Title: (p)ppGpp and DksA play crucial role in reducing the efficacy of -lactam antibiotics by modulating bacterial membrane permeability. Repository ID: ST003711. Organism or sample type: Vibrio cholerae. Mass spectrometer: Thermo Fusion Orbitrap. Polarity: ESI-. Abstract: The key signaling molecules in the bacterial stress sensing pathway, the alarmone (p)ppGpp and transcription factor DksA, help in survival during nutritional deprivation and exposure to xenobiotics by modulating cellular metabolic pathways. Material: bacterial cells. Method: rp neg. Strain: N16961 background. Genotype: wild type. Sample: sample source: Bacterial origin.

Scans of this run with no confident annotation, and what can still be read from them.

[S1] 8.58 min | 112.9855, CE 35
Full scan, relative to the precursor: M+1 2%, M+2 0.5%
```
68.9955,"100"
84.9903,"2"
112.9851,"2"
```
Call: [M-H]- of C2HF3O2, probably Trifluoroacetic acid, O=C(O)C(F)(F)F. Class: Carboxylic acids and derivatives.
Candidates for C2HF3O2 [M-H]-, with the chance of each: Trifluoroacetic acid, O=C(O)C(F)(F)F, p=0.81; something else, p=0.19
Assigned peaks: 68.9955 CF3- (CO2 lost); 112.9851 C2F3O2- precursor

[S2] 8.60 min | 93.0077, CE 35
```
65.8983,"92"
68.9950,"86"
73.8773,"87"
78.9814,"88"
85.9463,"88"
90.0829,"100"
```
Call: Likely inorganic or metal-containing ion.

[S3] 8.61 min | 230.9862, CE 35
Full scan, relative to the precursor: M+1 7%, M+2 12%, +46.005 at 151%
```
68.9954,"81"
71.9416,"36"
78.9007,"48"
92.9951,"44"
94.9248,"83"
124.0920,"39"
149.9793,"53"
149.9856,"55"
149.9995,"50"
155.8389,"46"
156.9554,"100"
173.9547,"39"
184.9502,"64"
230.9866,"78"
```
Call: Likely inorganic or metal-containing ion.

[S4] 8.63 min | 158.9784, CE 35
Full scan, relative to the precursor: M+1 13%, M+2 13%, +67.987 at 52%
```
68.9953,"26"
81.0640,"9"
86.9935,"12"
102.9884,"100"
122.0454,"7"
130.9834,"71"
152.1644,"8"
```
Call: Likely magnesium adduct ion: MgC3H3O6-.

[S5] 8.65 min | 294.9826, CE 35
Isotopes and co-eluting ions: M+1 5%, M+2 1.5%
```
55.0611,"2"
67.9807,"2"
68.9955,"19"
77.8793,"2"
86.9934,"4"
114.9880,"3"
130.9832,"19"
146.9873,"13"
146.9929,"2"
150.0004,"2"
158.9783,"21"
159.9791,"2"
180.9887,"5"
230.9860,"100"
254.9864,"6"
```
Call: Likely inorganic or metal-containing ion.

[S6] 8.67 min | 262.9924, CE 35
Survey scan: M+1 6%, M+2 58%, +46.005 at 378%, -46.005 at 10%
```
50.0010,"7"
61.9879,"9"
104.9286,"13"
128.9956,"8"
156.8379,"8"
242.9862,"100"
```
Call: Best ion formula, uncertain: C6H3F7NaO2-. This ion alone may not settle the call.
Assigned peaks: 242.9862 C6H2F6NaO2- (HF lost)

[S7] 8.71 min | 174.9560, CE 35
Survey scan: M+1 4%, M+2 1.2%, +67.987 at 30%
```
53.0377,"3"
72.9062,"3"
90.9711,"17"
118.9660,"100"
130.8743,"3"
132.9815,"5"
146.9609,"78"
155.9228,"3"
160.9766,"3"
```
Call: Likely calcium adduct ion: CaC3H3O6-.

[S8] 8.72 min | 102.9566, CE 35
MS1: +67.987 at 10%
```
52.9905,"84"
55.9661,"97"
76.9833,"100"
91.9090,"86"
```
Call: Likely inorganic or metal-containing ion.

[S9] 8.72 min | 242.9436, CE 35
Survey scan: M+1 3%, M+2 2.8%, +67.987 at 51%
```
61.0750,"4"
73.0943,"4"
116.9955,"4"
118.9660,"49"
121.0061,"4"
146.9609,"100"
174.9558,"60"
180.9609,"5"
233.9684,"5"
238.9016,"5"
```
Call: Likely inorganic or metal-containing ion. A better scan would help confirm this.

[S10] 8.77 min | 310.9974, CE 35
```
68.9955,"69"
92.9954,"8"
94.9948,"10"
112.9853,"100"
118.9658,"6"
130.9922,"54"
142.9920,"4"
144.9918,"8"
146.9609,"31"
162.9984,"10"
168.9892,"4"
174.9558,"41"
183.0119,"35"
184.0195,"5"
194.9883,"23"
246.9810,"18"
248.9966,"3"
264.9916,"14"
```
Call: Unknown. The spectrum may be mixed.

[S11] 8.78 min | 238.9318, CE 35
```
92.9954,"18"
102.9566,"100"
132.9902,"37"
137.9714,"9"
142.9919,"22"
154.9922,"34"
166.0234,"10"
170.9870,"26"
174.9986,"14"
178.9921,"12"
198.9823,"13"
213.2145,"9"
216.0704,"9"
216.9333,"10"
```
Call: Likely salt cluster ion: C3H3O6ClNa3-. A better scan would help confirm this. The spectrum may be mixed.

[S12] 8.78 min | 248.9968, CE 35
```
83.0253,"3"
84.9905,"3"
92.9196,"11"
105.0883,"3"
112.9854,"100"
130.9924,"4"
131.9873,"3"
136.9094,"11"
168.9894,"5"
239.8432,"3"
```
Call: Likely inorganic or metal-containing ion. The spectrum may be mixed.

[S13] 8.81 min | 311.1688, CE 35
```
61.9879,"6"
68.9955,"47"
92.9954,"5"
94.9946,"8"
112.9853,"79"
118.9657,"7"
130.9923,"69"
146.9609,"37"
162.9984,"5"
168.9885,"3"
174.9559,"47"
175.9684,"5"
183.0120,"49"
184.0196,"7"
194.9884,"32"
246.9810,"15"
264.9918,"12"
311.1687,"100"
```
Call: Best ion formula, uncertain: C17H27O3S-. The call may need more than this one scan. Much of the strong signal is not assigned to this ion. The spectrum may be mixed.

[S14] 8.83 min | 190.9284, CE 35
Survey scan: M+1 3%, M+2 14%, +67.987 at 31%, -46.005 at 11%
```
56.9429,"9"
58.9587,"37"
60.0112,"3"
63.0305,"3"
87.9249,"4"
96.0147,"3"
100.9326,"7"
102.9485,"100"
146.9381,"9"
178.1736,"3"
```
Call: Likely inorganic or metal-containing ion.

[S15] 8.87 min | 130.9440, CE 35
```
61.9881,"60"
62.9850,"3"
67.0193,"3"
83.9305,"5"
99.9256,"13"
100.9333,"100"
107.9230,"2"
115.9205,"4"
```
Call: Likely inorganic or metal-containing ion.
